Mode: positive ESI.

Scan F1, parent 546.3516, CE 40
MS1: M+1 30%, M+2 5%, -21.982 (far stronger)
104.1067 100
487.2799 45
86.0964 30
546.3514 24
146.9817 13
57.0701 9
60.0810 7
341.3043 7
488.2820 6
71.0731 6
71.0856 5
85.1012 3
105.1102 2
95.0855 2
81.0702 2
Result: Neutral losses: C3H9N to 487.2799. Main product ions: 487.2799 C23H45NaO7P+, 104.1067 C5H14NO+, 86.0964 C5H12N+. C26H54NNaO7P+; most likely C26H54NO7P as [M+Na]+. No structure assigned. Likely class: Glycerophospholipids. Retention 14.6 min.

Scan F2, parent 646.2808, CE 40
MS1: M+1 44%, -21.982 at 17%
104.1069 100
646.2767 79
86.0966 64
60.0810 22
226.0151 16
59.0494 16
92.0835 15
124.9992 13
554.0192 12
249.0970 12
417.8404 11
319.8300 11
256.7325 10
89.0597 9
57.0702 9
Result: Formula: undetermined. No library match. Retention 14.7 min.

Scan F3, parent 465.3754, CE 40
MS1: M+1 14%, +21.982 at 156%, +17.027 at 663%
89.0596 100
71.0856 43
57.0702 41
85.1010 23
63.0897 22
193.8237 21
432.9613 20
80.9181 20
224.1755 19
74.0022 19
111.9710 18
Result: Formula: undetermined. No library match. Retention 14.7 min.

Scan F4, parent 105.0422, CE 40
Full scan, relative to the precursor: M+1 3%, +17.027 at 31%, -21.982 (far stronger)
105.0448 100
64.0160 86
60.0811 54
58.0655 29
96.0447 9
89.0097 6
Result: Ion formula probably C4H6N2Na+. This ion alone may not settle the call. Retention 14.7 min.

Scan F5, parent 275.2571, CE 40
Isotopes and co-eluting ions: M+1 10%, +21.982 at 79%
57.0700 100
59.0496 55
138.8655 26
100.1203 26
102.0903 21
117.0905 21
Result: Fragment formulas: 59.0496 C3H7O+, 57.0700 C4H9+. Ion formula probably C16H35O3+. Retention 14.7 min.

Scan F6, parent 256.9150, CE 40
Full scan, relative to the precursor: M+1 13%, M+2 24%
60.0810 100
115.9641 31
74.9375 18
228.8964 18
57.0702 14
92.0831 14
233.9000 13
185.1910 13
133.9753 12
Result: Formula: undetermined. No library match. Retention 14.7 min.

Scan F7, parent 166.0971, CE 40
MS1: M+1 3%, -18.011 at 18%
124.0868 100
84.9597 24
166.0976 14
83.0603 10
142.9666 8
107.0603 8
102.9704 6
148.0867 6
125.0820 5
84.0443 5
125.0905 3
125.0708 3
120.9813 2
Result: Neutral losses: C2H2O to 124.0868. Assigned ions: 148.0867 C8H10N3+, 124.0868 C6H10N3+, 107.0603 C6H7N2+, 84.0443 C4H6NO+, 83.0603 C4H7N2+. Ion formula probably C8H12N3O+. Retention 14.8 min.
Ranked candidates for C8H11N3O [M+H]+: N-(4,6-dimethylpyrimidin-2-yl)acetamide, CC(=O)Nc1nc(C)cc(C)n1: 0.04 | 1-(4,6-dimethyl-1,3,5-triazin-2-yl)propan-2-one, CC(=O)Cc1nc(C)nc(C)n1: 0.03 | N-(2,6-dimethylpyrimidin-4-yl)acetamide, CC(=O)Nc1cc(C)nc(C)n1 (in silico): 0.03 | other: 0.90

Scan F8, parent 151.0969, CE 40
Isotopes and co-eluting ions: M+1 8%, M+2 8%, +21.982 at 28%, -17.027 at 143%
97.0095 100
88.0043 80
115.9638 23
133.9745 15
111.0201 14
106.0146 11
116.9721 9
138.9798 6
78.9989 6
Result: The ion is C6H15O4+. Some main peaks are unassigned, so the spectrum may be mixed. Retention 14.8 min.

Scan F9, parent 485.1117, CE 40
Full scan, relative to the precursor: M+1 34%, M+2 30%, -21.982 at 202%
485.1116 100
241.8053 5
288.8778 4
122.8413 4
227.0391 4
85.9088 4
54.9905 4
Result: Ion formula probably C23H21F3N2NaO3S+. This ion alone may not settle the call. Retention 14.8 min.

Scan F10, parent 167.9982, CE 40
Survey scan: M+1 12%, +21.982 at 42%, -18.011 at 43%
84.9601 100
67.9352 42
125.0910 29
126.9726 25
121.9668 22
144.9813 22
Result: Likely inorganic or metal-containing ion. Retention 14.8 min.

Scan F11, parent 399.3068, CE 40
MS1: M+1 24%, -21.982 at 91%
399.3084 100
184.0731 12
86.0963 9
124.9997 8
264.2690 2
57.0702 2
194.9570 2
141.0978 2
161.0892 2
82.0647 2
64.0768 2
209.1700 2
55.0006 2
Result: Formula: undetermined. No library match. Retention 14.8 min.

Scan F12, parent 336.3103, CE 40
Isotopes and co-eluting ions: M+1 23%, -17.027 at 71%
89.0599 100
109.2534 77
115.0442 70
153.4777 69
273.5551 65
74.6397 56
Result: Ion formula probably C18H42NO4+. This ion alone may not settle the call. Some main peaks are unassigned, so the spectrum may be mixed. Retention 14.9 min.

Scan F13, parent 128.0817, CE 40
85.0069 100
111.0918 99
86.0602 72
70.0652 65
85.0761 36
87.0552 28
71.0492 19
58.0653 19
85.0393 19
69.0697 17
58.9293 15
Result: Neutral losses: HNCO to 85.0761. Ion formula probably C5H10N3O+. This ion alone may not settle the call. The spectrum may be mixed. Retention 14.9 min.

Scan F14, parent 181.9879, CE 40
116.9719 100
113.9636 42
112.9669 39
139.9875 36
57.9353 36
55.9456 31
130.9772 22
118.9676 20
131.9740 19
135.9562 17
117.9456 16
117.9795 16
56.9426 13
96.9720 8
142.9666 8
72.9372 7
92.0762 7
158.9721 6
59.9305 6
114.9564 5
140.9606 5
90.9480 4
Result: Likely inorganic or metal-containing ion. Retention 14.9 min.

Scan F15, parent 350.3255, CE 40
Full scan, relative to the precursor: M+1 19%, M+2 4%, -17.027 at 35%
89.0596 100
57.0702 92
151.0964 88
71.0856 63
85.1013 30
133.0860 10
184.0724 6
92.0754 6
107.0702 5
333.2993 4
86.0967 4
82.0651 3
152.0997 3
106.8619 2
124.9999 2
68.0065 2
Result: Peaks explained: 151.0964 C6H15O4+, 71.0856 C5H11+, 57.0702 C4H9+. [M+NH4]+ of C19H40O4; a weak lead is 2-[2-(2-tridecoxyethoxy)ethoxy]ethanol, CCCCCCCCCCCCCOCCOCCOCCO or something close to it. Likely class: Organooxygen compounds. Retention 14.9 min.
Ranked candidates for C19H40O4 [M+NH4]+: 2-[2-(2-tridecoxyethoxy)ethoxy]ethanol, CCCCCCCCCCCCCOCCOCCOCCO: 0.58 | 2-[2-[2-(11-methyldodecoxy)ethoxy]ethoxy]ethanol, CC(C)CCCCCCCCCCOCCOCCOCCO: 0.07 | other: 0.35

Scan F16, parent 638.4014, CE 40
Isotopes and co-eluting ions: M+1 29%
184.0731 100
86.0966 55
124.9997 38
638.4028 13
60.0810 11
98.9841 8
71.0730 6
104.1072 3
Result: Fragment formulas: 184.0731 C5H15NO4P+, 124.9997 C2H6O4P+, 86.0966 C5H12N+, 60.0810 C3H10N+. Tentatively the lipid PC 23:1;O2 (C31H60NO10P, [M+H]+). Retention 14.9 min.

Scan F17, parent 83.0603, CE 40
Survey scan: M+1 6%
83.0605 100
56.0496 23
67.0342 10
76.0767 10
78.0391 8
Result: Neutral losses: HCN to 56.0496. C4H7N2+; most likely C4H6N2 as [M+H]+. No structure assigned. Retention 14.9 min.

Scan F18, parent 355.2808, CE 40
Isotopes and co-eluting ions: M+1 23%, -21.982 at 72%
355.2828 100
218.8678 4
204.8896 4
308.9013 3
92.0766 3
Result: The ion is C19H40NaO4+. This ion alone may not settle the call. Retention 14.9 min.

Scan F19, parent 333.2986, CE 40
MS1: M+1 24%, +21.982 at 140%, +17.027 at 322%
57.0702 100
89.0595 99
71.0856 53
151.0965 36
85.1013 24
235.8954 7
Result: Assigned ions: 151.0965 C6H15O4+, 85.1013 C6H13+, 71.0856 C5H11+, 57.0702 C4H9+. [M+H]+ of C19H40O4; a weak lead is 2-[2-(2-tridecoxyethoxy)ethoxy]ethanol, CCCCCCCCCCCCCOCCOCCOCCO or something close to it. Retention 14.9 min.
Ranked candidates for C19H40O4 [M+H]+: 2-[2-(2-tridecoxyethoxy)ethoxy]ethanol, CCCCCCCCCCCCCOCCOCCOCCO: 0.64 | 2-[2-[2-(11-methyldodecoxy)ethoxy]ethoxy]ethanol, CC(C)CCCCCCCCCCOCCOCCOCCO: 0.04 | other: 0.32

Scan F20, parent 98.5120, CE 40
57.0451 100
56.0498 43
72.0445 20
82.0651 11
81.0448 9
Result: Formula: undetermined. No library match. The spectrum may be mixed. Retention 15.0 min.

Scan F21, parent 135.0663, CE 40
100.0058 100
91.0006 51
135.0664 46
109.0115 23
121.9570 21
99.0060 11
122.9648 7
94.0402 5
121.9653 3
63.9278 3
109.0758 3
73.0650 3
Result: Ion formula probably C6H7N4+. This spectrum alone may not be enough to confirm it. Some main peaks are unassigned, so the spectrum may be mixed. Retention 15.0 min.

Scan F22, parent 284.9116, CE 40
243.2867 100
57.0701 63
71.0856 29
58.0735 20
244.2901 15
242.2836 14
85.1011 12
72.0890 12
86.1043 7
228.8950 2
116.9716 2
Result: Formula: undetermined. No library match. Retention 15.0 min.

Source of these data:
Species: Canis lupus familiaris
Mass spectrometer: Thermo Q Exactive Orbitrap
Sample: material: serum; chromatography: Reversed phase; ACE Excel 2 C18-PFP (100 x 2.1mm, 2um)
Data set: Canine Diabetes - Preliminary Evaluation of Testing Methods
